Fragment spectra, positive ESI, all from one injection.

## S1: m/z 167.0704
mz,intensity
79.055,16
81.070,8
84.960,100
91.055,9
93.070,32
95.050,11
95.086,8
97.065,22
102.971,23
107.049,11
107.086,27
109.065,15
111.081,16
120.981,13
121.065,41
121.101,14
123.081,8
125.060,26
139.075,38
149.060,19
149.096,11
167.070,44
Ion formula C9H11O3+; adduct and structure open. Confidence 1.00. RT 1.5 min.
Peak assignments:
- 79.055 = C6H7+ (loss of C3H4O3)
- 81.070 = C6H9+ (loss of C3H2O3)
- 91.055 = C7H7+ (loss of C2H4O3)
- 93.070 = C7H9+ (loss of C2H2O3)
- 95.050 = C6H7O+ (loss of C3H4O2)
- 95.086 = C7H11+ (loss of C2O3)
- 97.065 = C6H9O+ (loss of C3H2O2)
- 107.049 = C7H7O+ (loss of C2H4O2)
- 109.065 = C7H9O+ (loss of C2H2O2)
- 111.081 = C7H11O+ (loss of C2O2)
- 121.065 = C8H9O+ (loss of CH2O2)
- 125.060 = C7H9O2+ (loss of C2H2O)
- 139.075 = C8H11O2+ (loss of CO)
- 149.060 = C9H9O2+ (loss of H2O)
- 167.070 = C9H11O3+ (precursor)

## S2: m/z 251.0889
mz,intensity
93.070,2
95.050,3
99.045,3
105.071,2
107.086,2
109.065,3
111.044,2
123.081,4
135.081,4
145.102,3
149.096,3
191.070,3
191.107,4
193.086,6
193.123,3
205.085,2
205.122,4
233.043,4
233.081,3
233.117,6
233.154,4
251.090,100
Ion C11H16NaO5+, likely [M+Na]+ of C11H16O5; structure open. Confidence 0.81. RT 1.5 min.
Peak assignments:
- 93.070 = C7H9+
- 95.050 = C6H7O+
- 99.045 = C5H7O2+
- 105.071 = C8H9+
- 107.086 = C8H11+
- 109.065 = C7H9O+
- 111.044 = C6H7O2+
- 193.086 = C11H13O3+ (loss of H3NaO2)
- 205.085 = C10H14NaO3+ (loss of CH2O2)
- 251.090 = C11H16NaO5+ (precursor)

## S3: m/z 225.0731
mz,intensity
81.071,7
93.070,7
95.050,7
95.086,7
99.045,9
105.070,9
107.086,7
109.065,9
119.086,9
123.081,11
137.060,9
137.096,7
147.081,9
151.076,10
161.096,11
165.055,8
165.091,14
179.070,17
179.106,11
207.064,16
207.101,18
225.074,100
Ion C9H14NaO5+, likely [M+Na]+ of C9H14O5; structure open. This scan alone may not settle the call. Confidence 0.72. RT 1.5 min.
Peak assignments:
- 81.071 = C6H9+
- 93.070 = C7H9+
- 95.050 = C6H7O+
- 95.086 = C7H11+
- 99.045 = C5H7O2+
- 105.070 = C8H9+
- 107.086 = C8H11+
- 109.065 = C7H9O+
- 137.060 = C8H9O2+ (loss of CH5NaO3)
- 151.076 = C9H11O2+ (loss of H3NaO3)
- 165.055 = C9H9O3+ (loss of H5NaO2)
- 207.064 = C9H12NaO4+ (loss of H2O)
- 225.074 = C9H14NaO5+ (precursor)

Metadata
Species named by the depositors: Lingulodinium
Acquired on: Q Exactive
Study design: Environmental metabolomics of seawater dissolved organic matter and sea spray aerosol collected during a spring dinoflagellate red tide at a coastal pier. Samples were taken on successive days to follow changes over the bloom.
Sample metadata: method: positive mode; setting: coastal pier, red tide bloom; material: sea spray aerosol (PPL extracted)
Title: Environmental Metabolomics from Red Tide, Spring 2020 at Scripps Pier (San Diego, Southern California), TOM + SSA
